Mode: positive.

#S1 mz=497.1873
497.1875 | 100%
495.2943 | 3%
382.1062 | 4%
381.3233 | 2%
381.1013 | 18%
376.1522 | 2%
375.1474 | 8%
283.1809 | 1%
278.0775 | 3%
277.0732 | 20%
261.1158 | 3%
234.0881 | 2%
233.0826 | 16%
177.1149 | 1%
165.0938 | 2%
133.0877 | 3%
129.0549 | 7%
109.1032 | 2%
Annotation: Fragments with one fitting formula: 109.1032 C8H13+. No formula scored well. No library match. tR 5.7 min.

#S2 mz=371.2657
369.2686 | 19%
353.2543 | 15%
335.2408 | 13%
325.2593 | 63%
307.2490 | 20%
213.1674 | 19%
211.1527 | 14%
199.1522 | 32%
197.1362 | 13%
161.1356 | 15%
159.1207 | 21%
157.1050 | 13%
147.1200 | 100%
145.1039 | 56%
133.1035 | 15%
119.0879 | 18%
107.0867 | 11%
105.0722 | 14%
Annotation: Neutral losses: H2O to 353.2543, CH2O2 to 325.2593, CH2O2 + H2O to 307.2490. No formula scored well. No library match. tR 5.7 min.

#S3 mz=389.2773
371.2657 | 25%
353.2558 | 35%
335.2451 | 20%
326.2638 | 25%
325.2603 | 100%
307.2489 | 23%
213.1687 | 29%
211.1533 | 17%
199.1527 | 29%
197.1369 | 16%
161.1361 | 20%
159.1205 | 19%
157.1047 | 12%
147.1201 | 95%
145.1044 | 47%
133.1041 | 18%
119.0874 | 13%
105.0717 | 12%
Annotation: Neutral losses: 2 H2O to 353.2558, 3 H2O to 335.2451, CH2O2 + H2O to 325.2603. No formula scored well. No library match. tR 5.7 min.

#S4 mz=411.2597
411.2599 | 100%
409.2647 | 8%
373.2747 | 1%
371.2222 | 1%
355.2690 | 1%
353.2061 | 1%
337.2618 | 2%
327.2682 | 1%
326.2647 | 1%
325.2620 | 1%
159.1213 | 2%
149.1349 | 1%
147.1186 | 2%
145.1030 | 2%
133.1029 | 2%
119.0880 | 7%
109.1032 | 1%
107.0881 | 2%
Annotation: Neutral losses: C2H2O3 to 337.2618, C3H2O3 to 325.2620. Fragments with one fitting formula: 149.1349 C11H17+, 109.1032 C8H13+, 107.0881 C8H11+. No formula scored well. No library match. tR 5.7 min.

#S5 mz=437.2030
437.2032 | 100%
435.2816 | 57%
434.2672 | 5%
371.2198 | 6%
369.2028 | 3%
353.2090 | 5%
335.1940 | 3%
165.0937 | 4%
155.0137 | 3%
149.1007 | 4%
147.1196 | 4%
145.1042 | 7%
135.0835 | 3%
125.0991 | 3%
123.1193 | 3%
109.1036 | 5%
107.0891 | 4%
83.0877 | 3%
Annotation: Fragments with one fitting formula: 123.1193 C9H15+, 109.1036 C8H13+. No formula scored well. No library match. tR 5.7 min.

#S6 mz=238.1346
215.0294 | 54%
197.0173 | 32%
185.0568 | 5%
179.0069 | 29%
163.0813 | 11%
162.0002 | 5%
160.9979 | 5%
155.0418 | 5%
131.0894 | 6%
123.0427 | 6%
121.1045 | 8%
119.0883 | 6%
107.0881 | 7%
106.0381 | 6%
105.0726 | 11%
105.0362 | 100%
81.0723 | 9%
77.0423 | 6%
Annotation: Fragments with one fitting formula: 107.0881 C8H11+, 81.0723 C6H9+. No formula scored well. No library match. tR 5.9 min.

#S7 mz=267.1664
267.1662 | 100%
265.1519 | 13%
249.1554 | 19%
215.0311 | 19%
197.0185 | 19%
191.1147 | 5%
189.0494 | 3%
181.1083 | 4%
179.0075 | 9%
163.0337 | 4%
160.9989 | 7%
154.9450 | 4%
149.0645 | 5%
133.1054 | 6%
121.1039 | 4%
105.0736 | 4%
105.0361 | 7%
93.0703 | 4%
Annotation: Neutral losses: H2O to 249.1554. Fragments with one fitting formula: 121.1039 C9H13+. No formula scored well. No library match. tR 6.1 min.

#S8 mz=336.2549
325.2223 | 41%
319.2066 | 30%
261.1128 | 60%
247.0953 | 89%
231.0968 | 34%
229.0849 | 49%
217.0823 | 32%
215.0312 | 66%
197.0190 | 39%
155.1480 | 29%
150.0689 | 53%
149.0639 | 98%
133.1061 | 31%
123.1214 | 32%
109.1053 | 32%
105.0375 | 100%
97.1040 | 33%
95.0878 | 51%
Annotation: Tentative composition C20H34NO3+. A better scan would help confirm this. Much of the strong signal is not assigned to this ion. tR 6.2 min.

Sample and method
Source: Homo sapiens
Instrument: impact
This injection: clinical group: type 1 diabetes; method: C18 reverse phase, positive ESI, Bruker Maxis Impact; extract: methanol-water (1:1); material: feces
Dataset: SEED Grants - - Fecal
MassIVE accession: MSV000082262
